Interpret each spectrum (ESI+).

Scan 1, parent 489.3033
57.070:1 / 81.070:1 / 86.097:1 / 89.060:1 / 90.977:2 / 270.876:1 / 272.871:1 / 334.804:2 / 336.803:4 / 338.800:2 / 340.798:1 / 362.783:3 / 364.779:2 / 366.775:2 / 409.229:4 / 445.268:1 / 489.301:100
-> Fragments with one fitting formula: 89.060 C4H9O2+, 86.097 C5H12N+, 81.070 C6H9+, 57.070 C4H9+. RT = 2654 s

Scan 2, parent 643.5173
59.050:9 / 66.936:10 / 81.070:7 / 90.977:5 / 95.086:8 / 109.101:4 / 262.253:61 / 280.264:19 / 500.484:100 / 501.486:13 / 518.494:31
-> [M+H]+ of C36H71N2O5P; a weak lead is CCCCCCCCCC=CCCC=CC(O)C(COP(=O)(O)CCN)NC(=O)CCCCCCCCCCCCCCC or something close to it. Likely class: Sphingolipids. Estimated probability 0.52. RT = 2654 s.
Peaks: 59.050 C3H7O+; 81.070 C6H9+; 95.086 C7H11+; 109.101 C8H13+; 262.253 C18H32N+; 280.264 C18H34NO+; 500.484 C34H62NO+ loss of C2H10NO4P; 518.494 C34H64NO2+ loss of C2H8NO3P
Candidates for C36H71N2O5P [M+H]+, with the chance of each: CCCCCCCCCC=CCCC=CC(O)C(COP(=O)(O)CCN)NC(=O)CCCCCCCCCCCCCCC, p=0.38; other, p=0.62

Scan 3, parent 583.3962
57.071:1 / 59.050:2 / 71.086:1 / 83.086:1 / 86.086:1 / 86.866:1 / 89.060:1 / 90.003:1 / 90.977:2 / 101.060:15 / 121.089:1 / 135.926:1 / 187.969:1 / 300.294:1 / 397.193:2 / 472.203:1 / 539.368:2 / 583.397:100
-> Fragments with one fitting formula: 101.060 C5H9O2+, 89.060 C4H9O2+, 83.086 C6H11+, 71.086 C5H11+, 59.050 C3H7O+, 57.071 C4H9+. RT = 2655 s

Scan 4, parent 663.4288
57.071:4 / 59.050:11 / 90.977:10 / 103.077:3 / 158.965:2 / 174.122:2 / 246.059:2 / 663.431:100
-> Fragments with one fitting formula: 59.050 C3H7O+, 57.071 C4H9+. RT = 2656 s

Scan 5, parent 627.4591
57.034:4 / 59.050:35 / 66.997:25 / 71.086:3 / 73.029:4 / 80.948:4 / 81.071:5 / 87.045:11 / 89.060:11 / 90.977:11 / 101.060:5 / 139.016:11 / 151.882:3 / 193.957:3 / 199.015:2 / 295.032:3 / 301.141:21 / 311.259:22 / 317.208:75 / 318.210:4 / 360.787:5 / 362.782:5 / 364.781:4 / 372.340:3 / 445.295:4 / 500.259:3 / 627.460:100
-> Best ion formula, uncertain: C37H64NaO6+. Estimated probability 0.83. RT = 2660 s.
Peaks: 57.034 C3H5O+; 59.050 C3H7O+; 73.029 C3H5O2+; 81.071 C6H9+; 87.045 C4H7O2+; 101.060 C5H9O2+; 301.141 C16H22NaO4+; 311.259 C19H35O3+; 627.460 precursor

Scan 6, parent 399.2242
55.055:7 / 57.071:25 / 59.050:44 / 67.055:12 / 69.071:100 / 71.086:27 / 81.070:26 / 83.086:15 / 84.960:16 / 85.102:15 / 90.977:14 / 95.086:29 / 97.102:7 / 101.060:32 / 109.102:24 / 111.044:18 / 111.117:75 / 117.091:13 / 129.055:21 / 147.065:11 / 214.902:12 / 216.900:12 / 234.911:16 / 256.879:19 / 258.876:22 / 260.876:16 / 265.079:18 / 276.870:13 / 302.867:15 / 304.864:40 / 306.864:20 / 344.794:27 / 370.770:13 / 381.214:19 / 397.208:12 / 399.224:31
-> Fragments with one fitting formula: 129.055 C6H9O3+, 117.091 C6H13O2+, 111.117 C8H15+, 111.044 C6H7O2+, 109.102 C8H13+, 101.060 C5H9O2+, 97.102 C7H13+, 95.086 C7H11+, 85.102 C6H13+, 83.086 C6H11+, 81.070 C6H9+, 71.086 C5H11+, 69.071 C5H9+, 67.055 C5H7+, 57.071 C4H9+. RT = 2660 s

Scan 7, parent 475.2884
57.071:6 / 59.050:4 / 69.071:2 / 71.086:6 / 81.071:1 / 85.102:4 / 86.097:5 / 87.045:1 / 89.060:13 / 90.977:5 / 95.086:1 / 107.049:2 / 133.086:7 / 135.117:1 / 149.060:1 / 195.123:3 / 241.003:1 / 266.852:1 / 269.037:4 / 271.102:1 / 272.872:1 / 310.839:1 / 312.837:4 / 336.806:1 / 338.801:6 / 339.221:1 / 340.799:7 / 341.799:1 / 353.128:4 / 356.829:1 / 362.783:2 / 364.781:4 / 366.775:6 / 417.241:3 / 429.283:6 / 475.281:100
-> Mass differences fit CH2O2 to 429.283. Fragments with one fitting formula: 135.117 C10H15+, 107.049 C7H7O+, 95.086 C7H11+, 89.060 C4H9O2+, 87.045 C4H7O2+, 86.097 C5H12N+, 85.102 C6H13+, 81.071 C6H9+, 71.086 C5H11+, 69.071 C5H9+. RT = 2662 s

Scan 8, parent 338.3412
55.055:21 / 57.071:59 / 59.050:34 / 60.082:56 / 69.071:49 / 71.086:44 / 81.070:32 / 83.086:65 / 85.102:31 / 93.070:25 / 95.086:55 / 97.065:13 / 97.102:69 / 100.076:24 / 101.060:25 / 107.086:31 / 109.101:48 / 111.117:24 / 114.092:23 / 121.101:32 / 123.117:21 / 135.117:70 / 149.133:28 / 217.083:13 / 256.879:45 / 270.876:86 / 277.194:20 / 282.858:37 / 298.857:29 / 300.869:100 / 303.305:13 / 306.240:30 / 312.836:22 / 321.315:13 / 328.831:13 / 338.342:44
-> Composition C22H44NO+; not identified further. Possibly formed in the source. Estimated probability 0.99. RT = 2666 s.
Peaks: 55.055 C4H7+; 57.071 C4H9+; 59.050 C3H7O+; 60.082 C3H10N+; 69.071 C5H9+; 71.086 C5H11+; 81.070 C6H9+; 83.086 C6H11+; 85.102 C6H13+; 93.070 C7H9+; 95.086 C7H11+; 97.065 C6H9O+; 97.102 C7H13+; 100.076 C5H10NO+; 107.086 C8H11+; 109.101 C8H13+; 111.117 C8H15+; 114.092 C6H12NO+; 121.101 C9H13+; 123.117 C9H15+; 135.117 C10H15+; 149.133 C11H17+ loss of C11H27NO; 338.342 precursor

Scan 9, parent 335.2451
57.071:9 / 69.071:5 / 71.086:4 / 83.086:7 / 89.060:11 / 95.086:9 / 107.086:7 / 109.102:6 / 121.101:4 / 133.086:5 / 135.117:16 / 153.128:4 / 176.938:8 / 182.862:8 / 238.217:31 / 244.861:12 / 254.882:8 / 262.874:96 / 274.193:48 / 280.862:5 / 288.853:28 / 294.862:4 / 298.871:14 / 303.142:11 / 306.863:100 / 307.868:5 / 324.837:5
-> Fragments with one fitting formula: 135.117 C10H15+, 109.102 C8H13+, 107.086 C8H11+, 95.086 C7H11+, 89.060 C4H9O2+, 83.086 C6H11+, 69.071 C5H9+. RT = 2667 s

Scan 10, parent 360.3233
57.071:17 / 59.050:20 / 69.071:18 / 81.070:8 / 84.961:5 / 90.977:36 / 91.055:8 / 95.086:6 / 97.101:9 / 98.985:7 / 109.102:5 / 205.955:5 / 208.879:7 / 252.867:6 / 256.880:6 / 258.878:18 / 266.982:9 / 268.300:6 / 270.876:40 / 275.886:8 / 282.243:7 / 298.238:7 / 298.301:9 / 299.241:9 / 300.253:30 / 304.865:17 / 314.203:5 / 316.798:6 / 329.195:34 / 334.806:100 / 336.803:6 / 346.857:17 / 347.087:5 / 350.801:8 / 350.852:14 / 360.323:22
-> Composition C22H43NNaO+; not identified further. This ion alone may not settle the call. RT = 2667 s

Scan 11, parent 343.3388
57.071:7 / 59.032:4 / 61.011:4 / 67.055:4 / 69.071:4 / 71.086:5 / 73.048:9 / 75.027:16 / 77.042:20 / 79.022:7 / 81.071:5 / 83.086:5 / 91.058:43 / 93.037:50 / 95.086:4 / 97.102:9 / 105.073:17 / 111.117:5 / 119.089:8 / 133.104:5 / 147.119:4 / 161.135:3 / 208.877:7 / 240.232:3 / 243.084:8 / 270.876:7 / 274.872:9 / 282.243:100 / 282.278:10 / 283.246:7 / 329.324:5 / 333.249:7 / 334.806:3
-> Fragments with one fitting formula: 111.117 C8H15+, 97.102 C7H13+, 81.071 C6H9+, 71.086 C5H11+. RT = 2670 s

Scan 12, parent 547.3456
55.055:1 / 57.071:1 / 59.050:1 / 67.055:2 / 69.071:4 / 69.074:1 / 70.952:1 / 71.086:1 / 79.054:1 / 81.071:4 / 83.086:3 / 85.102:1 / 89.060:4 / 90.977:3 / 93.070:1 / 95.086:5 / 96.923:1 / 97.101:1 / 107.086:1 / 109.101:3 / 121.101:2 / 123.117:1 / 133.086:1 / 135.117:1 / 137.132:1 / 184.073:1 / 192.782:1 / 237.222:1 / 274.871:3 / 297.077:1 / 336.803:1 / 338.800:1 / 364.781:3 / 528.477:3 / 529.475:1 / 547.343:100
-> Ranked ion formulas (unconfirmed): C26H52NaO10+ (68% of fragment height). Fragments with one fitting formula: 135.117 C10H15+, 123.117 C9H15+, 121.101 C9H13+, 109.101 C8H13+, 107.086 C8H11+, 97.101 C7H13+, 95.086 C7H11+, 93.070 C7H9+, 89.060 C4H9O2+, 85.102 C6H13+, 83.086 C6H11+, 81.071 C6H9+, 79.054 C6H7+, 71.086 C5H11+, 69.071 C5H9+, 67.055 C5H7+, 59.050 C3H7O+, 57.071 C4H9+, 55.055 C4H7+. RT = 2677 s

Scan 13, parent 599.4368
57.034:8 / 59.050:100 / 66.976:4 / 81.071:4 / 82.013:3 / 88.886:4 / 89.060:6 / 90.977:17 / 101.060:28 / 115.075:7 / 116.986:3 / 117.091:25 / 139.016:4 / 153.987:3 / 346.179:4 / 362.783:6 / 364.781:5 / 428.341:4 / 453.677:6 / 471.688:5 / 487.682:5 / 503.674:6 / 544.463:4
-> [M+H]+ of C30H62O11; a weak lead is CC(O)COC(C)COC(C)COC(C)COC(C)COCC(C)OCC(C)OCC(C)OCC(C)OCC(C)O or something close to it. Likely class: Organooxygen compounds. Estimated probability 0.52. RT = 2678 s.
Peaks: 57.034 C3H5O+; 59.050 C3H7O+; 81.071 C6H9+; 89.060 C4H9O2+; 101.060 C5H9O2+; 115.075 C6H11O2+; 117.091 C6H13O2+
Candidates for C30H62O11 [M+H]+, with the chance of each: PPG (10), CC(O)COC(C)COC(C)COC(C)COC(C)COC(C)COC(C)COC(C)COC(C)COC(C)CO, p=0.30; CC(O)COC(C)COC(C)COC(C)COC(C)COCC(C)OCC(C)OCC(C)OCC(C)OCC(C)O, p=0.13; other, p=0.57

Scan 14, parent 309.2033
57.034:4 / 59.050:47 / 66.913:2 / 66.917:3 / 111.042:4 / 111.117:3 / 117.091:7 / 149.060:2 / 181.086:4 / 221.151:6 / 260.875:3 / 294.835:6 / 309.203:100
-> [M+Na]+ of C16H30O4; a weak lead is 2,2,4-Trimethyl-1,3-pentadienol diisobutyrate, CC(C)C(=O)OCC(C)(C)C(OC(=O)C(C)C)C(C)C or something close to it. Estimated probability 0.60. RT = 2678 s.
Peaks: 57.034 C3H5O+; 59.050 C3H7O+; 111.042 C4H8NaO2+ loss of C12H22O2; 111.117 C8H15+ loss of C8H15NaO4; 117.091 C6H13O2+ loss of C10H17NaO2; 221.151 C12H22NaO2+ loss of C4H8O2; 309.203 precursor
Candidates for C16H30O4 [M+Na]+, with the chance of each: 2,2,4-Trimethyl-1,3-pentadienol diisobutyrate, CC(C)C(=O)OCC(C)(C)C(OC(=O)C(C)C)C(C)C, p=0.30; other, p=0.70

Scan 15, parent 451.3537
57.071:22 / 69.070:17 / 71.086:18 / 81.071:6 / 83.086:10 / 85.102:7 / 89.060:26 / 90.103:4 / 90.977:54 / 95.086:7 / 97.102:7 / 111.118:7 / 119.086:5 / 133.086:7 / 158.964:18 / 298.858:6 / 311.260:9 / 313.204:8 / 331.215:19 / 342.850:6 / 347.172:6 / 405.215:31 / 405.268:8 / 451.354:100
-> Fragments with one fitting formula: 119.086 C9H11+, 111.118 C8H15+, 97.102 C7H13+, 95.086 C7H11+, 90.103 C3H12N3+, 89.060 C4H9O2+, 85.102 C6H13+, 83.086 C6H11+, 81.071 C6H9+, 71.086 C5H11+, 69.070 C5H9+, 57.071 C4H9+. RT = 2679 s

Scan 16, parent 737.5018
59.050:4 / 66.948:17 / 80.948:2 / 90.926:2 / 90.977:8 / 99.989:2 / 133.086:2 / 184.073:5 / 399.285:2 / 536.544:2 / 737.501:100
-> Best ion formula, uncertain: C36H74NaO13+. This ion alone may not settle the call. RT = 2680 s

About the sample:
Sample origin: Vulcanidas insolatus
Acquired on: Q Exactive
Preparation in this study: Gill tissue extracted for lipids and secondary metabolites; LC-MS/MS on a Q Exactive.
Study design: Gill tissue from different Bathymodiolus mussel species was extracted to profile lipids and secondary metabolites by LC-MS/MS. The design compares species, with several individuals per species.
Sample: material: gill tissue
Title: Bathymodiolus comp
Tags: metabolomics
